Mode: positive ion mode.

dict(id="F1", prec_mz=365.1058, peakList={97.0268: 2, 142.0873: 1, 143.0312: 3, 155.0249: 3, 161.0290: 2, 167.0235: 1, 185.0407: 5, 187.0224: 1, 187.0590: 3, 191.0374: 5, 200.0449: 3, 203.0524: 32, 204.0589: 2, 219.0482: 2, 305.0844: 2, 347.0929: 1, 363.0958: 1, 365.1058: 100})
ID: Likely formula C12H22O11 ([M+Na]+, ion C12H22NaO11+). (p = 0.90). RT 0.4 min.
Peak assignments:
  143.0312: C4H8NaO4+
  185.0407: C6H10NaO5+
  203.0524: C6H12NaO6+
  219.0482: C6H12NaO7+
  305.0844: C10H18NaO9+ (loss of C2H4O2)
  347.0929: C12H20NaO10+ (loss of H2O)
  365.1058: C12H22NaO11+ precursor

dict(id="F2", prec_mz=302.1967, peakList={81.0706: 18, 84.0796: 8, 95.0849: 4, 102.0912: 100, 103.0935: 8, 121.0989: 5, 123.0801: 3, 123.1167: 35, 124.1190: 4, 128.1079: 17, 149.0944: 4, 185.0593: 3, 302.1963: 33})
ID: Tentatively CC1(C)CC(OC(=O)CCC(=O)O)CC(C)(C)N1CCO (C15H27NO5, [M+H]+). (p = 0.65). RT 0.9 min.
Peak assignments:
  81.0706: C6H9+
  84.0796: C5H10N+
  95.0849: C7H11+
  102.0912: C5H12NO+
  123.1167: C9H15+
  128.1079: C7H14NO+
  149.0944: C10H13O+
  302.1963: C15H28NO5+ precursor
Possible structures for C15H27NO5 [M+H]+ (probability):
  CC1(C)CC(OC(=O)CCC(=O)O)CC(C)(C)N1CCO 0.65
  CC1(C)CC(O)CC(C)(C)N1CCOC(=O)CCC(=O)O 0.05
  CCON1C(C)(C)CC(OC(=O)CCC(=O)O)CC1(C)C 0.04
  CC(O)N1C(C)(C)CC(OC(=O)CCC(=O)O)CC1(C)C 0.03
  something else 0.23

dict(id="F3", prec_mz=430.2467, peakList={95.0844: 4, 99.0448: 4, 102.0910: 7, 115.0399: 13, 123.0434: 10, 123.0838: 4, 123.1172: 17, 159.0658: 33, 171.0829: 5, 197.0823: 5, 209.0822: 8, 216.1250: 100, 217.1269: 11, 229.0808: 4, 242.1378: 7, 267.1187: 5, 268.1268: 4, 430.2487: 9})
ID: Likely COC(=O)CCC(=O)OCCN1C(C)(C)CC(OC(=O)CCC(=O)OC)CC1(C)C (C21H35NO8, [M+H]+). (p = 0.75). RT 4.1 min.
Peak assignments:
  102.0910: C5H12NO+
  115.0399: C5H7O3+ from *C(=O)CCC(=O)OC
  123.1172: C9H15+
  159.0658: C7H11O4+ from *CCOC(=O)CCC(=O)OC
  216.1250: C10H18NO4+
  242.1378: C12H20NO4+
  430.2487: C21H36NO8+ precursor
Possible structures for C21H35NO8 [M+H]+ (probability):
  COC(=O)CCC(=O)OCCN1C(C)(C)CC(OC(=O)CCC(=O)OC)CC1(C)C 0.75
  something else 0.25

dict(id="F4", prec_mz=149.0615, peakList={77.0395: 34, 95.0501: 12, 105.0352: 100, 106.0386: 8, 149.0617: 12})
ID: Tentative formulas, best first: C6H13O2S+ (score 0.43, explains 83%). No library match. RT 4.3 min.

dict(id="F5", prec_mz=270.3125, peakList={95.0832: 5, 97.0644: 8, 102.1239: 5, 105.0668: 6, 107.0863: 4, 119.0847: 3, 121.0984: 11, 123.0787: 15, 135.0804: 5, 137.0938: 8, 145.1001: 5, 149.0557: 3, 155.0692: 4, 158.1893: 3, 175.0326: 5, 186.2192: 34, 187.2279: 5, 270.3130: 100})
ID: Composition C18H40N+; not identified further. A better scan would help confirm this. RT 6.4 min.

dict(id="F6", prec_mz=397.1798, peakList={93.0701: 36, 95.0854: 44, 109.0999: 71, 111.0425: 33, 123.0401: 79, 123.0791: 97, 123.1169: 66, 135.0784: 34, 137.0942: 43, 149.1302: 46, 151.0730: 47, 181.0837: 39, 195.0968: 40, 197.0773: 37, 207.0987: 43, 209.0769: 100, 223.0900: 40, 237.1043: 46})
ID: Best ion formula, uncertain: C18H30NaO8+. The call may need more than this one scan. (p = 0.60). RT 7.4 min.
Peak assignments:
  93.0701: C7H9+
  95.0854: C7H11+
  123.1169: C9H15+
  135.0784: C7H12NaO+
  137.0942: C7H14NaO+
  151.0730: C7H12NaO2+
  207.0987: C10H16NaO3+

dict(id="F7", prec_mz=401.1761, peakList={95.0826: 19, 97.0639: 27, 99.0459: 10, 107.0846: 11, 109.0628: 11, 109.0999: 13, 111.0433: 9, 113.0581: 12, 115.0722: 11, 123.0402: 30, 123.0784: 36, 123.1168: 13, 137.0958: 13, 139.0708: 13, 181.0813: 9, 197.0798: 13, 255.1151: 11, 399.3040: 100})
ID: No confident formula. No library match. RT 7.5 min.

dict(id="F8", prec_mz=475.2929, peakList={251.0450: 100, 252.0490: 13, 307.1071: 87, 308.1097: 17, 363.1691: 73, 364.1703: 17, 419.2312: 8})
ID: Tentatively bis(2,4-ditert-butylphenyl) hydrogen phosphate, CC(C)(C)c1ccc(OP(=O)(O)Oc2ccc(C(C)(C)C)cc2C(C)(C)C)c(C(C)(C)C)c1 (C28H43O4P, [M+H]+). (p = 0.57). RT 8.0 min.
Peak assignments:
  251.0450: C12H12O4P+
  307.1071: C16H20O4P+
  363.1691: C20H28O4P+
  419.2312: C24H36O4P+ (loss of C4H8)
Possible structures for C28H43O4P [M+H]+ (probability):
  bis(2,4-ditert-butylphenyl) hydrogen phosphate, CC(C)(C)c1ccc(OP(=O)(O)Oc2ccc(C(C)(C)C)cc2C(C)(C)C)c(C(C)(C)C)c1 0.57
  something else 0.43

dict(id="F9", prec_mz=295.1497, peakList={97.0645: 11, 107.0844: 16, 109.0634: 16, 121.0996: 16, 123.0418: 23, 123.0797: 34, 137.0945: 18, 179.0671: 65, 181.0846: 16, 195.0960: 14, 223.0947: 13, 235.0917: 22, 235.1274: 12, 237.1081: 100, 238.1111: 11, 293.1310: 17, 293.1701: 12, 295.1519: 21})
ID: No confident formula. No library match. RT 8.8 min.

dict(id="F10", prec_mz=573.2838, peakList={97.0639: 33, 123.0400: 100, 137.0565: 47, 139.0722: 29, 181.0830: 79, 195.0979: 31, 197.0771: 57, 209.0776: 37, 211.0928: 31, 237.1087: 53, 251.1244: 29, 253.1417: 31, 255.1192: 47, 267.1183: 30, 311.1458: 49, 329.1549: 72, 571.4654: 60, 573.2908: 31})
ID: Tentative formulas, best first: C33H42NaO7+ (score 0.12, explains 94%). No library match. RT 9.2 min.

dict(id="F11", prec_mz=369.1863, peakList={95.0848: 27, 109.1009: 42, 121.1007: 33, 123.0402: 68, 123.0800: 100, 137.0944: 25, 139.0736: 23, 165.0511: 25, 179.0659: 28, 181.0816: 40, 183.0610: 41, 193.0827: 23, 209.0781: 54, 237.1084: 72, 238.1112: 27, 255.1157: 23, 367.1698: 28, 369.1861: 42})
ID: Best ion formula, uncertain: C17H30NaO7+. A better scan would help confirm this. (p = 0.71). RT 9.2 min.
Peak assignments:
  109.1009: C8H13+
  137.0944: C7H14NaO+
  165.0511: C7H10NaO3+
  369.1861: C17H30NaO7+ precursor

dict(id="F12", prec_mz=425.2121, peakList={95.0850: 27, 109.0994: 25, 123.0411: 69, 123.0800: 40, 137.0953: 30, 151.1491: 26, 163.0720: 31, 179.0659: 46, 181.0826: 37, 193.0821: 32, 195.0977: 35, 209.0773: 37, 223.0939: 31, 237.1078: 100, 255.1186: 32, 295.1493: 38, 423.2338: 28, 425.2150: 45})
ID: Likely formula C20H34O8 ([M+Na]+, ion C20H34NaO8+). (p = 0.85). RT 9.2 min.
Peak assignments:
  95.0850: C7H11+
  151.1491: C11H19+
  163.0720: C8H12NaO2+
  425.2150: C20H34NaO8+ precursor

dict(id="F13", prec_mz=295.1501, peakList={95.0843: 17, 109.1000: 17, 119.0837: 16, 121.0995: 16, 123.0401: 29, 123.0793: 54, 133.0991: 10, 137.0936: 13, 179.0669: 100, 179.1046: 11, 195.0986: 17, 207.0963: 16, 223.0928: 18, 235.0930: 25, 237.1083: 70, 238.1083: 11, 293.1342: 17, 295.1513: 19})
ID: Best ion formula, uncertain: C12H19N6O3+. The call may need more than this one scan. (p = 0.58). RT 9.3 min.
Peak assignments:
  95.0843: C7H11+
  109.1000: C8H13+
  137.0936: C4H13N2O3+
  235.0930: C9H11N6O2+ (loss of C3H8O)
Possible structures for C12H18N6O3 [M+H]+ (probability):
  Puromycin aminonucleoside, CN(C)c1ncnc2c1ncn2C1OC(CO)C(N)C1O 0.44
  CN(C)c1ncnc2c1ncn2C1OC(CO)C(O)C1N 0.03
  something else 0.53

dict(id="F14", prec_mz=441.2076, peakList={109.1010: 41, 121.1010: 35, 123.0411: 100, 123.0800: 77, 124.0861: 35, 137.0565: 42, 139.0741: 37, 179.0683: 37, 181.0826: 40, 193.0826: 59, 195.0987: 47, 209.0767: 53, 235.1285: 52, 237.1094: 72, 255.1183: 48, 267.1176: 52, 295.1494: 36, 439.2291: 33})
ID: Likely formula C20H34O9 ([M+Na]+, ion C20H34NaO9+). A better scan would help confirm this. (p = 0.80). RT 9.6 min.
Peak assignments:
  109.1010: C8H13+

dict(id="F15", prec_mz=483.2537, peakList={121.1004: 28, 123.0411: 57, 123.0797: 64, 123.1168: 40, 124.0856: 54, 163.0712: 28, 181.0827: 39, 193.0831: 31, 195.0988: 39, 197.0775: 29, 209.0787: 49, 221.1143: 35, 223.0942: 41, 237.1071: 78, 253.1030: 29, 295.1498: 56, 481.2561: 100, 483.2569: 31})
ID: No confident formula. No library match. RT 9.7 min.

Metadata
Mass spectrometer: maXis
This injection: run type: blank; method: C18 RP-UHPLC, positive ESI, Bruker maXis Impact HD
Data set: feeding study
Keywords: human, fecal, swab wash test
